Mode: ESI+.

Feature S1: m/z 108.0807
strong (above 20% of base peak): 67.055 [C5H7+ loss of C2H3N], 108.081 [C7H10N+ (precursor)] | weak (below 20%): 41.039 [C3H5+ loss of C4H5N], 42.034 [C2H4N+ loss of C5H6], 59.074, 63.000, 65.038 [C5H5+ loss of C2H5N], 68.049 [C4H6N+ loss of C3H4], 80.051, 81.056, 81.067, 92.048, 93.057 [C6H7N+•]
Interpretation: Tentative composition C7H10N+. The call may need more than this one scan.

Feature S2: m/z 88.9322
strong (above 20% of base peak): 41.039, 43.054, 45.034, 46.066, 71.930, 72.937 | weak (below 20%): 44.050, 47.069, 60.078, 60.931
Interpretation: Reads as iron adduct ion (FeHO2+).

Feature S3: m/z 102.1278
strong (above 20% of base peak): 46.065 [C2H8N+ loss of C4H8], 58.065 [C3H8N+ loss of C3H8], 74.096 [C4H12N+ loss of C2H4], 102.127 [C6H16N+ (precursor)] | weak (below 20%): 41.039 [C3H5+ loss of C3H11N], 44.051, 46.029, 52.940, 57.070 [C4H9+ loss of C2H7N], 72.045, 72.081 [C4H10N+ loss of C2H6], 73.090
Interpretation: [M+H]+ of C6H15N, probably Triethylamine, CCN(CC)CC. Likely class: Organonitrogen compounds.
Structure candidates for C6H15N [M+H]+, most likely first: 80% Triethylamine, CCN(CC)CC | 20% other

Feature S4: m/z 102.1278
strong (above 20% of base peak): 46.065 [C2H8N+ loss of C4H8], 58.065 [C3H8N+ loss of C3H8], 74.097 [C4H12N+ loss of C2H4], 102.127 [C6H16N+ (precursor)] | weak (below 20%): 41.039 [C3H5+ loss of C3H11N], 44.050 [C2H6N+ loss of C4H10], 57.071, 72.044, 72.081 [C4H10N+ loss of C2H6], 72.937
Interpretation: [M+H]+ of C6H15N, probably Triethylamine, CCN(CC)CC. Likely class: Organonitrogen compounds.
Structure candidates for C6H15N [M+H]+, most likely first: 80% Triethylamine, CCN(CC)CC | 20% other

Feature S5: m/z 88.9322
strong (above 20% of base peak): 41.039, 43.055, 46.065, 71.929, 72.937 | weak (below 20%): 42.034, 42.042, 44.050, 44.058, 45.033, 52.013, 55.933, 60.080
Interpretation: Reads as iron adduct ion (FeHO2+).

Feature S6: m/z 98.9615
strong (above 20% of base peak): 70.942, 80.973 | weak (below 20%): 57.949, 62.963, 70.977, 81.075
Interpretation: Reads as inorganic or metal-containing ion.

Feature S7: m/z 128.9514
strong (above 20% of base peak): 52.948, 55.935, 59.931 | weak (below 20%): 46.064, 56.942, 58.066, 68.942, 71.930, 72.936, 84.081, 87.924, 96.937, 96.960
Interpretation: Reads as inorganic or metal-containing ion.

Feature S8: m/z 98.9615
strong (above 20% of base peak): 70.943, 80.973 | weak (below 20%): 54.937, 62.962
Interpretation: Reads as inorganic or metal-containing ion.

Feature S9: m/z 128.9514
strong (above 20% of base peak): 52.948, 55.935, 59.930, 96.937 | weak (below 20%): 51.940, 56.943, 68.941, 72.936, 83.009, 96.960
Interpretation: Reads as inorganic or metal-containing ion.

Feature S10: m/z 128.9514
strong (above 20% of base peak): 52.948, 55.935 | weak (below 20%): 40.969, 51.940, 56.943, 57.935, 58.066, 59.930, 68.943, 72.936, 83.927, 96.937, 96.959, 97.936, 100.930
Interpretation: Reads as inorganic or metal-containing ion.

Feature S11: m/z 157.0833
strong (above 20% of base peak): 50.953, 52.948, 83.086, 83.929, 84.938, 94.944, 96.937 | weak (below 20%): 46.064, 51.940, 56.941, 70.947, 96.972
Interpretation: Reads as inorganic or metal-containing ion.

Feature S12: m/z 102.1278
strong (above 20% of base peak): 44.050 [C2H6N+ loss of C4H10], 46.066 [C2H8N+ loss of C4H8], 58.066 [C3H8N+ loss of C3H8], 72.081 [C4H10N+ loss of C2H6], 74.097 [C4H12N+ loss of C2H4], 102.127 [C6H16N+ (precursor)] | weak (below 20%): 41.039 [C3H5+ loss of C3H11N], 57.069 [C4H9+ loss of C2H7N], 60.082, 71.950, 73.088
Interpretation: [M+H]+ of C6H15N, probably Triethylamine, CCN(CC)CC. Likely class: Organonitrogen compounds.
Structure candidates for C6H15N [M+H]+, most likely first: 80% Triethylamine, CCN(CC)CC | 20% other

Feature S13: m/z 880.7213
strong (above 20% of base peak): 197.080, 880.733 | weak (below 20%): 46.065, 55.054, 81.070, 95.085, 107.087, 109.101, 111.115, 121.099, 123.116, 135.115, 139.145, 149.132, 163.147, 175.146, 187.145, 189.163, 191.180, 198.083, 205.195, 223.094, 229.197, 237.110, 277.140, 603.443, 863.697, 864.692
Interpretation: Low-mass fragments fit 163.147 C12H19+, 149.132 C11H17+, 123.116 C9H15+, 109.101 C8H13+, 95.085 C7H11+, 81.070 C6H9+, 55.054 C4H7+, 46.065 C2H8N+.

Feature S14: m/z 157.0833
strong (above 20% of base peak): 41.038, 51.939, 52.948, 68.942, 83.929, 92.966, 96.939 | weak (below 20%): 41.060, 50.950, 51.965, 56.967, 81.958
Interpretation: Reads as inorganic or metal-containing ion.

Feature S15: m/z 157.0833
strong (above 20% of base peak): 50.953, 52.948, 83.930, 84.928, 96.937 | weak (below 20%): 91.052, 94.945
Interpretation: Reads as inorganic or metal-containing ion.

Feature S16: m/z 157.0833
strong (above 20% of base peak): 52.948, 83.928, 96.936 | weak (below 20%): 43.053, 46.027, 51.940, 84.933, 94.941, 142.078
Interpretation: Reads as inorganic or metal-containing ion.

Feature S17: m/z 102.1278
strong (above 20% of base peak): 46.065 [C2H8N+ loss of C4H8], 58.065 [C3H8N+ loss of C3H8], 74.097 [C4H12N+ loss of C2H4], 102.127 [C6H16N+ (precursor)] | weak (below 20%): 41.039 [C3H5+ loss of C3H11N], 44.050 [C2H6N+ loss of C4H10], 57.069, 59.072, 72.081 [C4H10N+ loss of C2H6], 72.937, 73.938, 87.067
Interpretation: [M+H]+ of C6H15N, probably Triethylamine, CCN(CC)CC. Likely class: Organonitrogen compounds.
Structure candidates for C6H15N [M+H]+, most likely first: 80% Triethylamine, CCN(CC)CC | 20% other

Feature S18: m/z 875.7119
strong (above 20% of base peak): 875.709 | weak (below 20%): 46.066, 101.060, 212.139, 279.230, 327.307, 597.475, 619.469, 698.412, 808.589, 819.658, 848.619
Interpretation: Low-mass fragments fit 101.060 C5H9O2+, 46.066 C2H8N+.

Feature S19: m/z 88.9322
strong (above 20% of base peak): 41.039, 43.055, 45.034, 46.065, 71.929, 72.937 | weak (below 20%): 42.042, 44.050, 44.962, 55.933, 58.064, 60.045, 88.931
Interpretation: Reads as iron adduct ion (FeHO2+).

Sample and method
Organism or sample type: Homo sapiens
Mass spectrometer: 6545 Q-TOF LC/MS
Project: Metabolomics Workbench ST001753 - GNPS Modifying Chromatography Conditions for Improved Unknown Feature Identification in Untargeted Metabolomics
